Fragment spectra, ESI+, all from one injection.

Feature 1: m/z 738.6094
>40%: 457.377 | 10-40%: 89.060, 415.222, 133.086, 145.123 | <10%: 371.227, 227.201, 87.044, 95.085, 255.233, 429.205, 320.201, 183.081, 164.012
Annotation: By mass alone: 145.123 C8H17O2+, 133.086 C6H13O3+, 89.060 C4H9O2+. Commonly read as 89.060 (polyethylene glycol unit), though other structures fit. No confident formula. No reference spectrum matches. Elutes at 12.7 min.

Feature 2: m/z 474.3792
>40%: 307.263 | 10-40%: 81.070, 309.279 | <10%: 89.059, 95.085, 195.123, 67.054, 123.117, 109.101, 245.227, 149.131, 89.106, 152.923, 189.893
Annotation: Ion C26H52NO6+, likely [M+NH4]+ of C26H48O6; structure open. Much of the strong signal is not assigned to this ion. Elutes at 11.6 min.

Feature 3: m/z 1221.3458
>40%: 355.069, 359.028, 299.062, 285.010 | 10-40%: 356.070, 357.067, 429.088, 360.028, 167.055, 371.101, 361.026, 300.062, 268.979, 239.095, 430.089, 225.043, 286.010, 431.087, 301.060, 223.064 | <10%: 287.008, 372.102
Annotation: Reads as siloxane background ion. Elutes at 12.2 min.

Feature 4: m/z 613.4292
>40%: 613.432 [precursor], 89.060 | 10-40%: 133.086 | <10%: 87.044 [C4H7O2+], 177.112, 371.230, 372.232, 415.255, 90.063, 117.091 [C6H13O2+]
Annotation: Ion C32H62NaO9+, likely [M+Na]+ of C32H62O9; structure open. Another ion of the same compound would help confirm this. Elutes at 11.7 min.

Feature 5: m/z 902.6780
>40%: 133.086 [C6H13O3+] | 10-40%: 902.676 [precursor], 177.113 [C8H17O4+], 97.101 [C7H13+], 117.091 [C6H13O2+], 95.085 [C7H11+], 339.327, 111.117 [C8H15+], 109.101 [C8H13+] | <10%: 221.139, 885.655, 131.070 [C6H11O3+], 383.355, 123.117 [C9H15+], 175.097 [C8H15O4+], 283.176 [C12H27O7+], 125.132 [C9H17+], 309.193, 277.290, 635.389, 295.301, 161.118
Annotation: Ion formula probably C46H96NO15+. Another ion of the same compound would help confirm this. Elutes at 12.0 min.

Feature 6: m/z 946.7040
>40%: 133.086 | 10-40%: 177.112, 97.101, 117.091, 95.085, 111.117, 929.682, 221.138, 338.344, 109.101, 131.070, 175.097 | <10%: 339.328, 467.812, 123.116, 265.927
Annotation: By mass alone: 133.086 C6H13O3+, 131.070 C6H11O3+, 123.116 C9H15+, 117.091 C6H13O2+, 111.117 C8H15+, 109.101 C8H13+, 97.101 C7H13+, 95.085 C7H11+. Commonly read as 133.086 (polyethylene glycol unit), though other structures fit. No confident formula. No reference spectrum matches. Elutes at 12.0 min.

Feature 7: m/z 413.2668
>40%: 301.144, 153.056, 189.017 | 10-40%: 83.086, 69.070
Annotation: Ion formula probably C24H38NaO4+. Elutes at 12.0 min.

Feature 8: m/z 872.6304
>40%: 309.279 [C20H37O2+] | 10-40%: 872.634 [precursor], 133.086 [C6H13O3+] | <10%: 353.305 [C22H41O3+], 177.112, 561.848, 446.912, 720.065, 166.910
Annotation: Ion C44H90NO15+, likely [M+NH4]+ of C44H86O15; structure open. Elutes at 11.6 min.
Candidates for C44H86O15 [M+NH4]+, with the chance of each: CCCCCCCCC=CCCCCCCCC(=O)OCCOCCOCCOCCOCCOCCOCCOCCOCCOCCOCCOCCOCCO (in silico): 20%; other: 80%

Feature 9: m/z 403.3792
>40%: 89.060 | 10-40%: 71.085 [C5H11+], 151.097 [C6H15O4+], 133.086, 85.101 [C6H13+] | <10%: 83.085 [C6H11+], 97.101, 69.070, 148.075
Annotation: [M+H]+ of C24H50O4; probably 2-[2-(2-octadecoxyethoxy)ethoxy]ethanol, CCCCCCCCCCCCCCCCCCOCCOCCOCCO or a near isomer. Elutes at 13.0 min.
Candidates for C24H50O4 [M+H]+, with the chance of each: 2-[2-(2-octadecoxyethoxy)ethoxy]ethanol, CCCCCCCCCCCCCCCCCCOCCOCCOCCO: 70%; other: 30%

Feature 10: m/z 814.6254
>40%: 227.201 [C14H27O2+], 89.060 [C4H9O2+], 133.086 [C6H13O3+] | 10-40%: 228.205, 814.630 [precursor], 177.112 [C8H17O4+], 95.085 [C7H11+], 97.101 [C7H13+], 87.044 [C4H7O2+], 117.091 [C6H13O2+] | <10%: 109.101 [C8H13+], 111.117 [C8H15+], 797.601 [C42H85O13+ (loss of NH3)], 338.342 [C22H44NO+], 339.342, 229.206, 199.171, 221.138 [C10H21O5+], 383.352 [C24H47O3+], 349.185 [C16H29O8+], 123.117 [C9H15+], 250.250
Annotation: Ion formula probably C42H88NO13+. Elutes at 12.1 min.

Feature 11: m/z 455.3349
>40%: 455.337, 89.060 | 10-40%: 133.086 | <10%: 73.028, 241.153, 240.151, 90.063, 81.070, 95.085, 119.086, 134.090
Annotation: By mass alone: 133.086 C6H13O3+, 119.086 C9H11+, 95.085 C7H11+, 89.060 C4H9O2+, 81.070 C6H9+, 73.028 C3H5O2+. Commonly read as 133.086 (polyethylene glycol unit), 89.060 (polyethylene glycol unit), though other structures fit. Ranked ion formulas (unconfirmed): C24H48NaO6+ 0.22. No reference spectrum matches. Elutes at 11.7 min.

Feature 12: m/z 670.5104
>40%: 283.264 [C18H35O2+] | 10-40%: 89.059 [C4H9O2+] | <10%: 133.086 [C6H13O3+], 87.044
Annotation: Tentatively CCCCCCCCCCCCCCCC(=O)OCCOCCOCCOCCOCCOCCOCCOCCOCCO or a related isomer (C34H68O11, [M+NH4]+). Elutes at 11.6 min.
Candidates for C34H68O11 [M+NH4]+, with the chance of each: CCCCCCCCCCCCCCCC(=O)OCCOCCOCCOCCOCCOCCOCCOCCOCCO: 51%; other: 49%

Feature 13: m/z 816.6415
>40%: 89.059 [C4H9O2+], 133.086 [C6H13O3+] | 10-40%: 560.475, 177.112 [C8H17O4+], 538.493, 87.044 [C4H7O2+], 117.091 [C6H13O2+], 799.617, 574.492, 748.488, 552.509, 559.473, 537.489, 341.343, 97.101 [C7H13+] | <10%: 95.085 [C7H11+], 109.101 [C8H13+], 385.371, 221.139 [C10H21O5+], 111.117 [C8H15+], 297.315 [C20H41O+], 573.488
Annotation: Ion C42H90NO13+, likely [M+NH4]+ of C42H86O13; structure open. Elutes at 12.9 min.
Candidates for C42H86O13 [M+NH4]+, with the chance of each: CCCCCCCCCCCCCCCCCCOCCOCCOCCOCCOCCOCCOCCOCCOCCOCCOCCOCCO: 20%; other: 80%

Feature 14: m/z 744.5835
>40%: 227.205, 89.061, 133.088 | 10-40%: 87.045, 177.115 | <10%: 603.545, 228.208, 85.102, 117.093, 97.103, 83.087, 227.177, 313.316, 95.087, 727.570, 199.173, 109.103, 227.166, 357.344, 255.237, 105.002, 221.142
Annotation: Ion formula probably C38H82NO12+. This spectrum alone may not be enough to confirm it. Elutes at 12.1 min.

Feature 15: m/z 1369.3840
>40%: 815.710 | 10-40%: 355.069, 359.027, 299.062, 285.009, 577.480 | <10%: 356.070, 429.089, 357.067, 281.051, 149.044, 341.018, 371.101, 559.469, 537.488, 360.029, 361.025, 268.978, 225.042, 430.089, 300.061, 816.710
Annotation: Reads as siloxane background ion. Elutes at 13.0 min.

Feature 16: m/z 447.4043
>40%: 89.059 | 10-40%: 133.086, 195.123 [C8H19O5+], 71.085 [C5H11+] | <10%: 85.101 [C6H13+], 177.112, 151.096 [C6H15O4+], 97.101 [C7H13+], 69.070, 83.085, 107.070, 73.065
Annotation: Tentatively 2-[2-[2-(2-octadecoxyethoxy)ethoxy]ethoxy]ethanol, CCCCCCCCCCCCCCCCCCOCCOCCOCCOCCO or a related isomer (C26H54O5, [M+H]+). Elutes at 13.0 min.
Candidates for C26H54O5 [M+H]+, with the chance of each: 2-[2-[2-(2-octadecoxyethoxy)ethoxy]ethoxy]ethanol, CCCCCCCCCCCCCCCCCCOCCOCCOCCOCCO: 53%; other: 47%

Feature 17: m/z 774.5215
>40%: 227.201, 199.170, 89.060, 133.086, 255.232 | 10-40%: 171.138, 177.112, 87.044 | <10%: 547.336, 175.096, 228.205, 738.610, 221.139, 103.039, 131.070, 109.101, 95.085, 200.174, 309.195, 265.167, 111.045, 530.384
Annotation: By mass alone: 171.138 C10H19O2+, 133.086 C6H13O3+, 89.060 C4H9O2+, 87.044 C4H7O2+. Commonly read as 133.086 (polyethylene glycol unit), 89.060 (polyethylene glycol unit), though other structures fit. No confident formula. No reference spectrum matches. Elutes at 11.6 min.

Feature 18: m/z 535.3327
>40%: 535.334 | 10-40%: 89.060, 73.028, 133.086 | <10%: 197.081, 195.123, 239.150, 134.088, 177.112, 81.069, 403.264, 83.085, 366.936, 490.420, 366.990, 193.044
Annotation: By mass alone: 133.086 C6H13O3+, 89.060 C4H9O2+, 83.085 C6H11+, 81.069 C6H9+, 73.028 C3H5O2+. Commonly read as 133.086 (polyethylene glycol unit), 89.060 (polyethylene glycol unit), though other structures fit. No confident formula. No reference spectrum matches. Elutes at 12.3 min.

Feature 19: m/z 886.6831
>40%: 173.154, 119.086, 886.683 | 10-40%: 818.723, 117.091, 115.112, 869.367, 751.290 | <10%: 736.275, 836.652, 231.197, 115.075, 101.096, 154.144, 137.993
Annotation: By mass alone: 173.154 C10H21O2+, 119.086 C9H11+, 117.091 C6H13O2+, 115.112 C7H15O+, 115.075 C6H11O2+, 101.096 C6H13O+. No confident formula. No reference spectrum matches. Elutes at 12.3 min.

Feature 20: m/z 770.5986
>40%: 89.060 [C4H9O2+], 133.087 | 10-40%: 177.114, 97.102 [C7H13+], 227.203, 95.086 [C7H11+], 87.045 [C4H7O2+], 111.117 [C8H15+], 117.092 [C6H13O2+], 109.102 [C8H13+], 753.580 | <10%: 228.207, 339.329, 221.140, 503.313, 123.118, 131.071, 125.134, 383.353, 277.291, 265.168, 283.179
Annotation: Ion formula probably C40H84NO12+. Another ion of the same compound would help confirm this. Elutes at 12.1 min.

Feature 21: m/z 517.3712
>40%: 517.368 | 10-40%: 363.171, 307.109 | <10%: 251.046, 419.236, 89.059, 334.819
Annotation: The ion is C26H54NaO8+. Another ion of the same compound would help confirm this. Elutes at 12.6 min.

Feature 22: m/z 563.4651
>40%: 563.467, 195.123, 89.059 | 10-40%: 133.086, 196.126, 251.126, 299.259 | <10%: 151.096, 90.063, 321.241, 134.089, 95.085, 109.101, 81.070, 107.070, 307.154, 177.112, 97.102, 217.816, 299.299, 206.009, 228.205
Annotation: By mass alone: 133.086 C6H13O3+, 109.101 C8H13+, 95.085 C7H11+, 89.059 C4H9O2+, 81.070 C6H9+. Commonly read as 133.086 (polyethylene glycol unit), 89.059 (polyethylene glycol unit), though other structures fit. No confident formula. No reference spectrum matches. Elutes at 11.7 min.

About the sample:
Organism or sample type: Streptomyces coelicolor
Instrument: Orbitrap ID-X
Run details: method: Orbitrap ID-X LC-MS/MS; extract: ethyl acetate
Title: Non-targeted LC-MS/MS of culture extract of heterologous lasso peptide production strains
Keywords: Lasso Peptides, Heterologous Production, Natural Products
